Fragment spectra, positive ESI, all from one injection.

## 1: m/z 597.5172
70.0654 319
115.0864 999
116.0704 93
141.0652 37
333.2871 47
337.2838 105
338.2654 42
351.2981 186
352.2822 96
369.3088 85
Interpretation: C35H69N2O5+; most likely C35H68N2O5 as [M+H]+. No structure assigned. Likely class: Carboxylic acids and derivatives. (p = 0.98). Eluted at 21.2 min.
Chance of each structure for C35H68N2O5 [M+H]+: CCCCCCCCCCCCC(CC(=O)NC(CCCN)C(=O)O)OC(=O)CCCCCCCCCCCC(C)C (in silico) (0.10); CC(C)CCCCCCCCCCCC(=O)OC(CCCCCCCCCC(C)C)CC(=O)NC(CCCN)C(=O)O (in silico) (0.05); CCCCCCCCCCCCCCC(=O)OC(CCCCCCC)CCCCCCC(=O)NC(CCCN)C(=O)O (0.03); 5-amino-2-(9-undecanoyloxynonadecanoylamino)pentanoic acid, CCCCCCCCCCC(=O)OC(CCCCCCCCCC)CCCCCCCC(=O)NC(CCCN)C(=O)O (0.03); none of these (0.79)
Assigned peaks: m/z 337.2838 C20H37N2O2+; m/z 116.0704 C5H10NO2+; m/z 115.0864 C5H11N2O+; m/z 70.0654 C4H8N+

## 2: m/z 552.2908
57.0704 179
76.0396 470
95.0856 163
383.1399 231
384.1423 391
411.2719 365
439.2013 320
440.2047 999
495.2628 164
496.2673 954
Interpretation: Ranked ion formulas (unconfirmed): C30H43NNaO7+ (89% of fragment height). Low-mass fragments fit 95.0856 C7H11+, 76.0396 C2H6NO2+, 57.0704 C4H9+. Eluted at 21.2 min.

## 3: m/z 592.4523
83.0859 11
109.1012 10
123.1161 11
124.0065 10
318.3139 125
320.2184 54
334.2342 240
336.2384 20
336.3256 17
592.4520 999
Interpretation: C33H63NNaO6+; most likely C33H63NO6 as [M+Na]+. No structure assigned. Another ion of the same compound would help confirm this. (p = 0.74). Eluted at 21.2 min.
Assigned peaks: m/z 592.4520 C33H63NNaO6+ precursor; m/z 336.3256 C22H42NO+; m/z 334.2342 C18H33NNaO3+; m/z 320.2184 C17H31NNaO3+; m/z 123.1161 C9H15+; m/z 109.1012 C8H13+; m/z 83.0859 C6H11+

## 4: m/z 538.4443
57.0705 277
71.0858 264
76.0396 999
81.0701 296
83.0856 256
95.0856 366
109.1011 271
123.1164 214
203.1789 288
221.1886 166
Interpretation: C32H60NO5+; most likely C32H59NO5 as [M+H]+. No structure assigned. Likely class: Carboxylic acids and derivatives. (p = 0.98). Eluted at 21.2 min.
Chance of each structure for C32H59NO5 [M+H]+: CCCCCC=CC(CCCCCCC(=O)NCC(=O)O)OC(=O)CCCCCCCCCCCCCC (0.24); CC(C)CCCCCCCC=CCCC(=O)OC(CCCCCCCCCC(C)C)CC(=O)NCC(=O)O (in silico) (0.05); none of these (0.71)
Assigned peaks: m/z 203.1789 C15H23+; m/z 123.1164 C9H15+; m/z 109.1011 C8H13+; m/z 95.0856 C7H11+; m/z 83.0856 C6H11+; m/z 81.0701 C6H9+; m/z 76.0396 C2H6NO2+; m/z 71.0858 C5H11+; m/z 57.0705 C4H9+

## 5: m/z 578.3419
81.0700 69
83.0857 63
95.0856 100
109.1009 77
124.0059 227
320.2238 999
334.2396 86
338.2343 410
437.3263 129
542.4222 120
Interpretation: Ion formula C28H53NO9P+; adduct and structure open. This scan alone may not settle the call. Eluted at 21.5 min.

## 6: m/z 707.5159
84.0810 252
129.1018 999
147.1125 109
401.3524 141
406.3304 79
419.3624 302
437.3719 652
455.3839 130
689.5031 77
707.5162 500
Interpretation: Ranked ion formulas (unconfirmed): C40H71N2O8+ (94% of fragment height). The first would be C40H70N2O8 as [M+H]+. If C40H71N2O8+: peaks explained: 455.3839 C26H51N2O4+, 437.3719 C26H49N2O3+, 419.3624 C26H47N2O2+, 406.3304 C25H44NO3+, 401.3524 C26H45N2O+, 147.1125 C6H15N2O2+, 129.1018 C6H13N2O+, 84.0810 C5H10N+. Eluted at 21.8 min.

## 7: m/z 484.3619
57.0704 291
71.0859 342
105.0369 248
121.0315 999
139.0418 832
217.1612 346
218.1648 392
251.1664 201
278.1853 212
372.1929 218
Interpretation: Tentative composition C27H50NO6+. This scan alone may not settle the call. Eluted at 21.9 min.

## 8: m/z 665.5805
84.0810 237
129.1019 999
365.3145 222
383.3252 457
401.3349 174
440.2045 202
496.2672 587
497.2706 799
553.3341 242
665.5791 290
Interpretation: C40H77N2O5+; most likely C40H76N2O5 as [M+H]+. No structure assigned. This scan alone may not settle the call. (p = 0.72). Eluted at 22.0 min.
Chance of each structure for C40H76N2O5 [M+H]+: CCCCCCCCCCCCCC(CC(=O)NC(CCCN)C(=O)O)OC(=O)CCCCCCCCCC1CC1CCCCCC (0.30); CCCCCCCCCC=CCCCCCCCC(=O)OC(CCCCCCCC)CCCCCCC(=O)NC(CCCN)C(=O)O (0.08); none of these (0.62)
Assigned peaks: m/z 665.5791 C40H77N2O5+ precursor; m/z 383.3252 C22H43N2O3+; m/z 365.3145 C22H41N2O2+; m/z 129.1019 C6H13N2O+; m/z 84.0810 C5H10N+

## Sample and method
Species: Vibrio lentus
Instrument: Q Exactive Plus
Preparation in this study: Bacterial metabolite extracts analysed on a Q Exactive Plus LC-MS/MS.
Setting: Wadden Sea isolate
Material: bacterial metabolite extract
Study: microbeMASST submission MPI Bremen
